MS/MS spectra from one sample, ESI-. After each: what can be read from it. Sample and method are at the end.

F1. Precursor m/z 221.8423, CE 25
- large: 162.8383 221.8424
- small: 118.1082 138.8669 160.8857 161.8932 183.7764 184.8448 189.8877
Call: Reads as inorganic or metal-containing ion. Confidence 0.80. RT 17.1 min.

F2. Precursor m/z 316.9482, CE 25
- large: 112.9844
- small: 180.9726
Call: Reads as inorganic or metal-containing ion. Confidence 0.65. RT 17.1 min.

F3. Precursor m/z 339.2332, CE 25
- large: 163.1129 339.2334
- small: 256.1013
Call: Ion C23H31O2-, likely [M-H]- of C23H32O2; structure open. This scan alone may not settle the call. Confidence 0.86. RT 17.1 min.
Possible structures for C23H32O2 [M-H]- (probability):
- 2,2`-Methylenebis(6-tert-butyl-p-cresol), Cc1cc(Cc2cc(C)cc(C(C)(C)C)c2O)c(O)c(C(C)(C)C)c1 36%
- Cc1ccc(Cc2ccc(C)c(C(C)(C)C)c2O)c(O)c1C(C)(C)C 5%
- Cc1cc(O)c(C(C)(C)C)cc1Cc1cc(C(C)(C)C)c(O)cc1C 3%
- something else 56%
Fragment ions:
- m/z 339.2334 C23H31O2- (precursor)
- m/z 163.1129 C11H15O-

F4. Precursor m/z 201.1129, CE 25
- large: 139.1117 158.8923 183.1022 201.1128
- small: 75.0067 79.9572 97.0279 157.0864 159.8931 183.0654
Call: Tentative composition C10H17O4-. This scan alone may not settle the call. RT 17.1 min.

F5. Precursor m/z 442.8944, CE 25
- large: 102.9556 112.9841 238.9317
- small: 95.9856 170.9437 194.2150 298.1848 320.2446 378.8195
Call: Reads as inorganic or metal-containing ion. Confidence 0.80. RT 17.1 min.

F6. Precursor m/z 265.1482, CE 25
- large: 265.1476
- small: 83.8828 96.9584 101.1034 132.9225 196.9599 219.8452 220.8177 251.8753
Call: Reads as inorganic or metal-containing ion. This scan alone may not settle the call. Confidence 0.78. RT 17.1 min.

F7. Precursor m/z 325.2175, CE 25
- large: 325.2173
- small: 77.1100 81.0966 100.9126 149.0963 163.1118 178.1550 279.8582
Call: Ion C22H29O2-, likely [M-H]- of C22H30O2; structure open. This scan alone may not settle the call. Confidence 0.81. RT 17.1 min.
Possible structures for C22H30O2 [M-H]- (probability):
- CC(C)(C)c1ccc(O)c(CCc2cc(C(C)(C)C)ccc2O)c1 6%
- CC(C)(C)c1cccc(CCc2cccc(C(C)(C)C)c2O)c1O 5%
- Cc1cc(Cc2cc(C)cc(C(C)(C)C)c2O)c(O)c(C(C)C)c1 3%
- something else 86%
Fragment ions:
- m/z 325.2173 C22H29O2- (precursor)
- m/z 163.1118 C11H15O-
- m/z 149.0963 C10H13O-

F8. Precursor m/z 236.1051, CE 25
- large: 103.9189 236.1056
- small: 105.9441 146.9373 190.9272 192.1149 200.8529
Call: Reads as inorganic or metal-containing ion. This scan alone may not settle the call. Confidence 0.78. The spectrum may be mixed. RT 17.1 min.

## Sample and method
Species: Homo sapiens
Acquired on: Thermo Q Exactive Orbitrap
Sample metadata: blank injection
This injection: extract: methanol-chloroform lipid extraction; strain: RCC4; genotype: control shRNA (shNC); medium: DMEM with 10% fetal bovine serum; material: renal cancer cells; method: negative ion mode
Dataset: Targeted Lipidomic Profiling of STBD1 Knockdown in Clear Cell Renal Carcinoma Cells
